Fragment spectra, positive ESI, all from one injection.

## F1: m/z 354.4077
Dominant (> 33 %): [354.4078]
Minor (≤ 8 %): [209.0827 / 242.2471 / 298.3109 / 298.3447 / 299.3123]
Losses from the precursor: C4H8 to 298.3447. Best ion formula, uncertain: C24H52N+. Observed at 6.5 min.

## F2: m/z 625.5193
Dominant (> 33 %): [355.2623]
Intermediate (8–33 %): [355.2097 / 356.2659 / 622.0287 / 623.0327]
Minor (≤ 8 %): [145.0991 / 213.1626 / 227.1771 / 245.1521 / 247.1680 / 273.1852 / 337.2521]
Formula candidates: C41H69O4+ 0.30. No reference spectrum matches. Observed at 6.6 min.

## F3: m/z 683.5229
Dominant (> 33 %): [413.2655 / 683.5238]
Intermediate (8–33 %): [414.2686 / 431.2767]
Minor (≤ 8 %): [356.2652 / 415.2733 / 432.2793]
Likely cholic acid-C17:0, CCCCCCCCCCCCCCCCC(=O)OC1CCC2(C)C(C1)CC(O)C1C2CC(O)C2(C)C(C(C)CCC(=O)O)CCC12 or a close isomer (C41H72O6, [M+Na]+). Another ion of the same compound would help confirm this. Observed at 6.6 min.

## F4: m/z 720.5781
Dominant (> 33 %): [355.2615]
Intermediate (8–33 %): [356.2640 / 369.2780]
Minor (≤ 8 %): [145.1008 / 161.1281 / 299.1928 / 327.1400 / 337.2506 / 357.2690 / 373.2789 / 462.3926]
Peaks explained: 462.3926 C29H52NO3+, 369.2780 C25H37O2+, 355.2615 C24H35O2+, 337.2506 C24H33O+, 327.1400 C16H23O7+, 145.1008 C11H13+. Best ion formula, uncertain: C43H78NO7+. Observed at 6.7 min.

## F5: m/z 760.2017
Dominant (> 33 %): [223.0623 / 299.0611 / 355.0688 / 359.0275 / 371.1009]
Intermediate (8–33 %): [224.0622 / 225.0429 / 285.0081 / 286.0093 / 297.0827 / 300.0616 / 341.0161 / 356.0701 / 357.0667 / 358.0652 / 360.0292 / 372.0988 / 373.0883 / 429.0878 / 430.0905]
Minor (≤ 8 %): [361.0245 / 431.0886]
Likely siloxane background ion. Observed at 6.7 min.

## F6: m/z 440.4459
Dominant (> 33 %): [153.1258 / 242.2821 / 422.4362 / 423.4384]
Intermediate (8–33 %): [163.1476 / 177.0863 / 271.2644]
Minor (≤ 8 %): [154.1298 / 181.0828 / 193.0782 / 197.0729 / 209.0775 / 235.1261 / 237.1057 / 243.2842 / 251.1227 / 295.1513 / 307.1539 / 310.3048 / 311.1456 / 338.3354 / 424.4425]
Peaks explained: 422.4362 C28H56NO+, 310.3048 C20H40NO+, 242.2821 C16H36N+, 163.1476 C12H19+, 153.1258 C10H17O+. Best ion formula, uncertain: C28H58NO2+. Observed at 6.8 min.

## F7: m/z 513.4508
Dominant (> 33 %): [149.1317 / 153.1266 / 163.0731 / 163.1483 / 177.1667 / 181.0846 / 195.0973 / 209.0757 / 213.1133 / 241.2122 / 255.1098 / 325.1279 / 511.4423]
Fragments: 241.2122 C15H29O2+, 181.0846 C10H13O3+, 163.1483 C12H19+, 163.0731 C10H11O2+, 153.1266 C10H17O+, 149.1317 C11H17+. Best ion formula, uncertain: C31H61O5+. Observed at 6.9 min.

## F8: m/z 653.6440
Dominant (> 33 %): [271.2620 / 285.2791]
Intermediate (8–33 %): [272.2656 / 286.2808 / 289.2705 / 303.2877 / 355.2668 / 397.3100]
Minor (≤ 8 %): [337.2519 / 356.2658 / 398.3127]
Fragment formulas: 303.2877 C18H39O3+, 289.2705 C17H37O3+, 285.2791 C18H37O2+, 271.2620 C17H35O2+. Best ion formula, uncertain: C42H85O4+. Observed at 7.0 min.

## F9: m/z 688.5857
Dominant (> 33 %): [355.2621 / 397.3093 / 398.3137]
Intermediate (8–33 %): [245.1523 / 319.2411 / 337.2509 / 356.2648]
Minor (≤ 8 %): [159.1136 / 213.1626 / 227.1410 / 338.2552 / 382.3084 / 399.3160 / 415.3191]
Fragments: 355.2621 C24H35O2+, 337.2509 C24H33O+, 319.2411 C24H31+, 245.1523 C16H21O2+. Best ion formula, uncertain: C43H78NO5+. Observed at 7.0 min.

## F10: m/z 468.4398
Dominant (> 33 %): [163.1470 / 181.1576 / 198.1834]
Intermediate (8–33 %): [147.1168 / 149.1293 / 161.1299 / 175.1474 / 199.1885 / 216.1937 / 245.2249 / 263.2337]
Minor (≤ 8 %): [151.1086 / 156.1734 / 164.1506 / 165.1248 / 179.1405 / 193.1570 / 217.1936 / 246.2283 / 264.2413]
Best ion formula, uncertain: C29H58NO3+. Observed at 7.1 min.

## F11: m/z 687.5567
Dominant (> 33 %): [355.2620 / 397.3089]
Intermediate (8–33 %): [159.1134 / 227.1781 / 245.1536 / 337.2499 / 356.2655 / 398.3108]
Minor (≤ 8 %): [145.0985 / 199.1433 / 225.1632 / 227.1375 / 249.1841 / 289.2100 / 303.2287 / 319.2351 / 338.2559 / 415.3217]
Peaks explained: 397.3089 C27H41O2+, 355.2620 C24H35O2+. Likely formula C43H74O6 ([M+H]+, ion C43H75O6+). Observed at 7.1 min.
Possible structures for C43H74O6 [M+H]+ (probability): 0.08 CCCCCCCCCC=CCCCCCCCC(=O)OC1CCC2(C)C(C1)CC(O)C1C2CC(O)C2(C)C(C(C)CCC(=O)O)CCC12 (in silico); 0.05 CCCCCCC=CCCCCCCCC(=O)OC1CCC2(C)C(C1)CC(O)C1C2CC(O)C2(C)C(C(C)CCC(=O)OC(C)C)CCC12 (in silico); 0.87 none of these

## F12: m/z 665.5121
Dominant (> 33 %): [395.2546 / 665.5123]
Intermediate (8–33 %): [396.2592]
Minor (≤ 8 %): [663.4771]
Likely formula C41H70O5 ([M+Na]+, ion C41H70NaO5+). Another ion of the same compound would help confirm this. Observed at 7.3 min.

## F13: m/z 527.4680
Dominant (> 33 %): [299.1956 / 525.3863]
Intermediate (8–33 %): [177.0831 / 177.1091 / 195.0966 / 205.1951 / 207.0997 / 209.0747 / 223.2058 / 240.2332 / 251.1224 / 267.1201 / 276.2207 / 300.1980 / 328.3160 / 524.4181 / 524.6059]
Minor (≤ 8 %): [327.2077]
Best ion formula, uncertain: C32H63O5+. Another ion of the same compound would help confirm this. Much of the strong signal is not assigned to this ion. Observed at 7.4 min.

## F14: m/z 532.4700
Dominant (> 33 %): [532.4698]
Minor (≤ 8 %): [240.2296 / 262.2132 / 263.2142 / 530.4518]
Best ion formula, uncertain: C32H63NNaO3+. Another ion of the same compound would help confirm this. Observed at 7.5 min.

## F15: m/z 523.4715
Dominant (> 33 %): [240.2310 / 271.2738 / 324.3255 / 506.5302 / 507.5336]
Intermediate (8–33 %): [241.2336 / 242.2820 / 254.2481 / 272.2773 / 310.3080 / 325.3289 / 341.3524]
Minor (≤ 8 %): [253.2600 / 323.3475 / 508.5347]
Best ion formula, uncertain: C33H63O4+. A better scan would help confirm this. Much of the strong signal is not assigned to this ion. Observed at 7.5 min.

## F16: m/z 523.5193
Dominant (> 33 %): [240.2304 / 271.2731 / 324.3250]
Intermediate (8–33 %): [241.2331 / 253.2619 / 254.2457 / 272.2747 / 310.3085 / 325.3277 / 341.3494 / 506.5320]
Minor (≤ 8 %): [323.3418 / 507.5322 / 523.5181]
Formula candidates: C33H67N2O2+ 0.36. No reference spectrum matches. Observed at 7.5 min.

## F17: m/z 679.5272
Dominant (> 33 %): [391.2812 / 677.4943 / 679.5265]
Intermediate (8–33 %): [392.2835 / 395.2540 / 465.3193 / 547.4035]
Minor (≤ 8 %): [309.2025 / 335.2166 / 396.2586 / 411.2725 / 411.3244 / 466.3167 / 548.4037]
Best ion formula, uncertain: C42H72NaO5+. Another ion of the same compound would help confirm this. Observed at 7.5 min.

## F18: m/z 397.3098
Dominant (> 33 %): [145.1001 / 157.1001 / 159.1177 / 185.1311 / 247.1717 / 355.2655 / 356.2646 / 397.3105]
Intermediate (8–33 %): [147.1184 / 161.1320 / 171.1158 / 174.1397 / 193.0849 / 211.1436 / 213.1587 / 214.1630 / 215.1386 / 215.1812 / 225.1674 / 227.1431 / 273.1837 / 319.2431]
Fragments with one fitting formula: 171.1158 C13H15+, 161.1320 C12H17+, 157.1001 C12H13+, 145.1001 C11H13+. No confident formula. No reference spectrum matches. Observed at 7.7 min.

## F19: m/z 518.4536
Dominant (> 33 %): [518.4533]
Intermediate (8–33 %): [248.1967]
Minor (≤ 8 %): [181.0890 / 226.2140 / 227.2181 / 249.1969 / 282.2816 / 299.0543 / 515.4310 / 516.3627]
Likely formula C31H61NO3 ([M+Na]+, ion C31H61NNaO3+). Another ion of the same compound would help confirm this. Observed at 7.8 min.

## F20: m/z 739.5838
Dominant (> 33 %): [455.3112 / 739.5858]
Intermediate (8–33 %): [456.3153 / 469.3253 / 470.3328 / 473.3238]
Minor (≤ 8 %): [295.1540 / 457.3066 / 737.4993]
Best ion formula, uncertain: C45H80NaO6+. Another ion of the same compound would help confirm this. Observed at 8.0 min.

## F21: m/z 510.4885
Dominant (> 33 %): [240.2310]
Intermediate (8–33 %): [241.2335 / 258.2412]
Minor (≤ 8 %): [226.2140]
Best ion formula, uncertain: C32H64NO3+. Observed at 8.1 min.

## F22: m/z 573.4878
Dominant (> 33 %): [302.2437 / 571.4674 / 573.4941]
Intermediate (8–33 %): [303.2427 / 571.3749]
Tentatively 9-[(Z)-heptadec-10-enoyl]oxyoctadecanoic acid, CCCCCCC=CCCCCCCCCC(=O)OC(CCCCCCCCC)CCCCCCCC(=O)O or a related isomer (C35H66O4, [M+Na]+). Another ion of the same compound would help confirm this. Observed at 8.2 min.

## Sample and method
Instrument: maXis
Preparation in this study: Chemically synthesized acyl ester mixtures; LC-MS/MS on Bruker maXis HD Q-ToF, Kinetex polar C18 column, water/acetonitrile with 0.1% formic acid gradient, positive mode.
Material: synthetic acyl ester mixture with fatty acid C17:0
Method: LC-MS/MS, maXis Q-ToF, positive mode
Run type: standard
Study: Synthetic mixtures of acyl esters
